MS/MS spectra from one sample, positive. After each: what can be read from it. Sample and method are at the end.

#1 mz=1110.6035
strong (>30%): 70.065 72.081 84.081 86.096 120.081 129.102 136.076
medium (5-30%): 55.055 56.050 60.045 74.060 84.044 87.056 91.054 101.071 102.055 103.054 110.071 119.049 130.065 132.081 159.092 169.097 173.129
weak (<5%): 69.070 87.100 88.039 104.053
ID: Fragments with one fitting formula: 173.129 C8H17N2O2+, 169.097 C8H13N2O2+, 159.092 C10H11N2+, 136.076 C8H10NO+, 132.081 C9H10N+, 130.065 C9H8N+, 129.102 C6H13N2O+, 120.081 C8H10N+, 110.071 C5H8N3+, 103.054 C8H7+, 102.055 C4H8NO2+, 101.071 C4H9N2O+, 91.054 C7H7+, 87.056 C3H7N2O+, 86.096 C5H12N+, 84.081 C5H10N+, 84.044 C4H6NO+, 74.060 C3H8NO+, 72.081 C4H10N+, 70.065 C4H8N+, 60.045 C2H6NO+, 56.050 C3H6N+, 55.055 C4H7+. Formula: undetermined. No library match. Observed at 303 s.

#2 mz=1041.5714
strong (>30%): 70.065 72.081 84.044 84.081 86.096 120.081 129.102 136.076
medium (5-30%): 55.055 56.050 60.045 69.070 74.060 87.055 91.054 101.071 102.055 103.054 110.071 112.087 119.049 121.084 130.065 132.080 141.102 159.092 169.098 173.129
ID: Fragments with one fitting formula: 173.129 C8H17N2O2+, 159.092 C10H11N2+, 141.102 C7H13N2O+, 136.076 C8H10NO+, 132.080 C9H10N+, 130.065 C9H8N+, 129.102 C6H13N2O+, 120.081 C8H10N+, 112.087 C5H10N3+, 110.071 C5H8N3+, 103.054 C8H7+, 102.055 C4H8NO2+, 101.071 C4H9N2O+, 91.054 C7H7+, 87.055 C3H7N2O+, 86.096 C5H12N+, 84.081 C5H10N+, 84.044 C4H6NO+, 74.060 C3H8NO+, 72.081 C4H10N+, 70.065 C4H8N+, 69.070 C5H9+, 60.045 C2H6NO+, 56.050 C3H6N+, 55.055 C4H7+. Formula: undetermined. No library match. Observed at 303 s.

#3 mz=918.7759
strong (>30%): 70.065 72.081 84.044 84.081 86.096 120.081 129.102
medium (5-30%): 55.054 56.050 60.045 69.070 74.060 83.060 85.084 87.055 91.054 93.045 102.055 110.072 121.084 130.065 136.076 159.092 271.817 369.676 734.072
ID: Fragments with one fitting formula: 159.092 C10H11N2+, 136.076 C8H10NO+, 130.065 C9H8N+, 129.102 C6H13N2O+, 120.081 C8H10N+, 102.055 C4H8NO2+, 93.045 C5H5N2+, 91.054 C7H7+, 87.055 C3H7N2O+, 86.096 C5H12N+, 84.081 C5H10N+, 84.044 C4H6NO+, 83.060 C4H7N2+, 74.060 C3H8NO+, 72.081 C4H10N+, 70.065 C4H8N+, 69.070 C5H9+, 60.045 C2H6NO+, 56.050 C3H6N+, 55.054 C4H7+. Formula: undetermined. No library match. Observed at 304 s.

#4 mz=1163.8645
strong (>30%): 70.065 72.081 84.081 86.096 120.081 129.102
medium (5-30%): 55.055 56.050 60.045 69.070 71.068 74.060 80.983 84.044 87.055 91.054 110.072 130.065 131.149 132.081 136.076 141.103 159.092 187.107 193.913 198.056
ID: Fragments with one fitting formula: 159.092 C10H11N2+, 141.103 C7H13N2O+, 136.076 C8H10NO+, 132.081 C9H10N+, 130.065 C9H8N+, 120.081 C8H10N+, 91.054 C7H7+, 87.055 C3H7N2O+, 86.096 C5H12N+, 84.081 C5H10N+, 84.044 C4H6NO+, 74.060 C3H8NO+, 72.081 C4H10N+, 70.065 C4H8N+, 69.070 C5H9+, 60.045 C2H6NO+, 56.050 C3H6N+, 55.055 C4H7+. Formula: undetermined. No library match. Observed at 304 s.

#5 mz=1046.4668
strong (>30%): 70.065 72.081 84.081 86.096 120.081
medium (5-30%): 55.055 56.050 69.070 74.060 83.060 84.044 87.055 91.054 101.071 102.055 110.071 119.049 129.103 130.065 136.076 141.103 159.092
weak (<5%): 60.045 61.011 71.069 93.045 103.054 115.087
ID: Fragments with one fitting formula: 159.092 C10H11N2+, 141.103 C7H13N2O+, 136.076 C8H10NO+, 130.065 C9H8N+, 129.103 C6H13N2O+, 120.081 C8H10N+, 110.071 C5H8N3+, 102.055 C4H8NO2+, 101.071 C4H9N2O+, 91.054 C7H7+, 87.055 C3H7N2O+, 86.096 C5H12N+, 84.081 C5H10N+, 84.044 C4H6NO+, 83.060 C4H7N2+, 74.060 C3H8NO+, 72.081 C4H10N+, 70.065 C4H8N+, 69.070 C5H9+, 56.050 C3H6N+, 55.055 C4H7+. Formula: undetermined. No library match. Observed at 304 s.

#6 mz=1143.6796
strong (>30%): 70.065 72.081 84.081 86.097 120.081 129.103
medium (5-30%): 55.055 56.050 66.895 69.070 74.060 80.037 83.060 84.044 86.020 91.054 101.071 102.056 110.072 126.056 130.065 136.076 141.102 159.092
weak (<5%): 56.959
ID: Fragments with one fitting formula: 159.092 C10H11N2+, 141.102 C7H13N2O+, 136.076 C8H10NO+, 130.065 C9H8N+, 129.103 C6H13N2O+, 126.056 C6H8NO2+, 120.081 C8H10N+, 102.056 C4H8NO2+, 101.071 C4H9N2O+, 91.054 C7H7+, 86.097 C5H12N+, 84.081 C5H10N+, 84.044 C4H6NO+, 83.060 C4H7N2+, 74.060 C3H8NO+, 72.081 C4H10N+, 70.065 C4H8N+, 69.070 C5H9+, 56.050 C3H6N+, 55.055 C4H7+. Formula: undetermined. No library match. Observed at 305 s.

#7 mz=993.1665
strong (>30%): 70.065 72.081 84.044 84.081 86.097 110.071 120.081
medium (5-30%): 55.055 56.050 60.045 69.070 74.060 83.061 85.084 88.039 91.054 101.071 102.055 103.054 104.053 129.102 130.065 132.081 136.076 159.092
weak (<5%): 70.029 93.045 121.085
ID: Fragments with one fitting formula: 159.092 C10H11N2+, 136.076 C8H10NO+, 132.081 C9H10N+, 130.065 C9H8N+, 129.102 C6H13N2O+, 120.081 C8H10N+, 110.071 C5H8N3+, 103.054 C8H7+, 102.055 C4H8NO2+, 101.071 C4H9N2O+, 91.054 C7H7+, 88.039 C3H6NO2+, 86.097 C5H12N+, 84.081 C5H10N+, 84.044 C4H6NO+, 83.061 C4H7N2+, 74.060 C3H8NO+, 72.081 C4H10N+, 70.065 C4H8N+, 69.070 C5H9+, 60.045 C2H6NO+, 56.050 C3H6N+, 55.055 C4H7+. Formula: undetermined. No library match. Observed at 305 s.

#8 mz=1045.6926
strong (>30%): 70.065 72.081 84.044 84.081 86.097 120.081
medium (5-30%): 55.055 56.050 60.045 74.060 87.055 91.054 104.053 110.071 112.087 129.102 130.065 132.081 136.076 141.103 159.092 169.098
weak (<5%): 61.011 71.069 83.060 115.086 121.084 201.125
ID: Fragments with one fitting formula: 159.092 C10H11N2+, 141.103 C7H13N2O+, 136.076 C8H10NO+, 132.081 C9H10N+, 130.065 C9H8N+, 129.102 C6H13N2O+, 120.081 C8H10N+, 110.071 C5H8N3+, 91.054 C7H7+, 87.055 C3H7N2O+, 86.097 C5H12N+, 84.081 C5H10N+, 84.044 C4H6NO+, 74.060 C3H8NO+, 72.081 C4H10N+, 70.065 C4H8N+, 60.045 C2H6NO+, 56.050 C3H6N+, 55.055 C4H7+. Formula: undetermined. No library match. Observed at 306 s.

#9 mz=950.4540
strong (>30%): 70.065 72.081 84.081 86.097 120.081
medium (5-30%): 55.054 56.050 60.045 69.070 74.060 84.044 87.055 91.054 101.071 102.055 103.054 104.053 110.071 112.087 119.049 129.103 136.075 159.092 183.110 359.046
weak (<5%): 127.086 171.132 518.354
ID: Fragments with one fitting formula: 159.092 C10H11N2+, 129.103 C6H13N2O+, 120.081 C8H10N+, 110.071 C5H8N3+, 103.054 C8H7+, 102.055 C4H8NO2+, 101.071 C4H9N2O+, 91.054 C7H7+, 87.055 C3H7N2O+, 86.097 C5H12N+, 84.081 C5H10N+, 84.044 C4H6NO+, 74.060 C3H8NO+, 72.081 C4H10N+, 70.065 C4H8N+, 69.070 C5H9+, 60.045 C2H6NO+, 56.050 C3H6N+, 55.054 C4H7+. Formula: undetermined. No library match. Observed at 306 s.

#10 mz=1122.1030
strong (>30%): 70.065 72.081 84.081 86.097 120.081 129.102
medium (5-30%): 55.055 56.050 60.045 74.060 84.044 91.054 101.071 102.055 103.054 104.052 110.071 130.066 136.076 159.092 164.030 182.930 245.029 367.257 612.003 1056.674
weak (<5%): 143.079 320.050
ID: Fragments with one fitting formula: 159.092 C10H11N2+, 136.076 C8H10NO+, 130.066 C9H8N+, 129.102 C6H13N2O+, 120.081 C8H10N+, 110.071 C5H8N3+, 103.054 C8H7+, 102.055 C4H8NO2+, 101.071 C4H9N2O+, 91.054 C7H7+, 86.097 C5H12N+, 84.081 C5H10N+, 84.044 C4H6NO+, 74.060 C3H8NO+, 72.081 C4H10N+, 70.065 C4H8N+, 60.045 C2H6NO+, 56.050 C3H6N+, 55.055 C4H7+. Formula: undetermined. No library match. Observed at 307 s.

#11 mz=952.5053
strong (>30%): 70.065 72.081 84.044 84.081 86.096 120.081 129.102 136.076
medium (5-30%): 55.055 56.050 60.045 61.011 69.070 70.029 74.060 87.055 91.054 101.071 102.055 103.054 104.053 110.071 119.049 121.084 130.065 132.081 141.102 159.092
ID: Fragments with one fitting formula: 159.092 C10H11N2+, 141.102 C7H13N2O+, 136.076 C8H10NO+, 132.081 C9H10N+, 130.065 C9H8N+, 129.102 C6H13N2O+, 120.081 C8H10N+, 110.071 C5H8N3+, 103.054 C8H7+, 102.055 C4H8NO2+, 101.071 C4H9N2O+, 91.054 C7H7+, 87.055 C3H7N2O+, 86.096 C5H12N+, 84.081 C5H10N+, 84.044 C4H6NO+, 74.060 C3H8NO+, 72.081 C4H10N+, 70.065 C4H8N+, 70.029 C3H4NO+, 69.070 C5H9+, 60.045 C2H6NO+, 56.050 C3H6N+, 55.055 C4H7+. Formula: undetermined. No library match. Observed at 307 s.

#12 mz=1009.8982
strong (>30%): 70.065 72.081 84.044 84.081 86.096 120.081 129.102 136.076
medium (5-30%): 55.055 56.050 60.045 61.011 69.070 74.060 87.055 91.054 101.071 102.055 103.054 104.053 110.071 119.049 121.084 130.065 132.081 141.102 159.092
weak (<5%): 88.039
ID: Fragments with one fitting formula: 159.092 C10H11N2+, 141.102 C7H13N2O+, 136.076 C8H10NO+, 132.081 C9H10N+, 130.065 C9H8N+, 129.102 C6H13N2O+, 120.081 C8H10N+, 110.071 C5H8N3+, 103.054 C8H7+, 102.055 C4H8NO2+, 101.071 C4H9N2O+, 91.054 C7H7+, 87.055 C3H7N2O+, 86.096 C5H12N+, 84.081 C5H10N+, 84.044 C4H6NO+, 74.060 C3H8NO+, 72.081 C4H10N+, 70.065 C4H8N+, 69.070 C5H9+, 60.045 C2H6NO+, 56.050 C3H6N+, 55.055 C4H7+. Formula: undetermined. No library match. Observed at 307 s.

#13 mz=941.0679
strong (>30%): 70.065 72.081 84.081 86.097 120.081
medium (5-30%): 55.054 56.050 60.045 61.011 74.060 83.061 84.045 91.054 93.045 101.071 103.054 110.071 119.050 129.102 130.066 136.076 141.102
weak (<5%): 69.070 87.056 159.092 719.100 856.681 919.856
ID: Fragments with one fitting formula: 141.102 C7H13N2O+, 136.076 C8H10NO+, 130.066 C9H8N+, 129.102 C6H13N2O+, 120.081 C8H10N+, 110.071 C5H8N3+, 103.054 C8H7+, 101.071 C4H9N2O+, 93.045 C5H5N2+, 91.054 C7H7+, 86.097 C5H12N+, 84.081 C5H10N+, 84.045 C4H6NO+, 83.061 C4H7N2+, 74.060 C3H8NO+, 72.081 C4H10N+, 70.065 C4H8N+, 60.045 C2H6NO+, 56.050 C3H6N+, 55.054 C4H7+. Formula: undetermined. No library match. Observed at 307 s.

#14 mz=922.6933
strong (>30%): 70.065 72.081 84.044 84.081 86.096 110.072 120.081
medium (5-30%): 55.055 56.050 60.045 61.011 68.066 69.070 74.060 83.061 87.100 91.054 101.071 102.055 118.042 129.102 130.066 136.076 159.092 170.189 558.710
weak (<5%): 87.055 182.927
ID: Fragments with one fitting formula: 159.092 C10H11N2+, 136.076 C8H10NO+, 130.066 C9H8N+, 129.102 C6H13N2O+, 120.081 C8H10N+, 102.055 C4H8NO2+, 101.071 C4H9N2O+, 91.054 C7H7+, 86.096 C5H12N+, 84.081 C5H10N+, 84.044 C4H6NO+, 83.061 C4H7N2+, 74.060 C3H8NO+, 72.081 C4H10N+, 70.065 C4H8N+, 69.070 C5H9+, 60.045 C2H6NO+, 56.050 C3H6N+, 55.055 C4H7+. Formula: undetermined. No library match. Observed at 307 s.

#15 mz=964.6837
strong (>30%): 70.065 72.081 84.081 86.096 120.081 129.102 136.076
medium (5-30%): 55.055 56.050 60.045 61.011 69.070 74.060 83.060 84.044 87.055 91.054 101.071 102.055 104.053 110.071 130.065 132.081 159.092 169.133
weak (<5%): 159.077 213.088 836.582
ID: Fragments with one fitting formula: 159.092 C10H11N2+, 136.076 C8H10NO+, 132.081 C9H10N+, 130.065 C9H8N+, 120.081 C8H10N+, 110.071 C5H8N3+, 102.055 C4H8NO2+, 101.071 C4H9N2O+, 91.054 C7H7+, 87.055 C3H7N2O+, 86.096 C5H12N+, 84.081 C5H10N+, 84.044 C4H6NO+, 83.060 C4H7N2+, 74.060 C3H8NO+, 72.081 C4H10N+, 70.065 C4H8N+, 69.070 C5H9+, 60.045 C2H6NO+, 56.050 C3H6N+, 55.055 C4H7+. Formula: undetermined. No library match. Observed at 307 s.

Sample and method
Sample origin: Mus musculus
Mass spectrometer: Q Exactive
Material: feces
Method: Q Exactive
Strain: C57BL/6J
Title: Hyperglycemic Gut Antibiotic Resilience
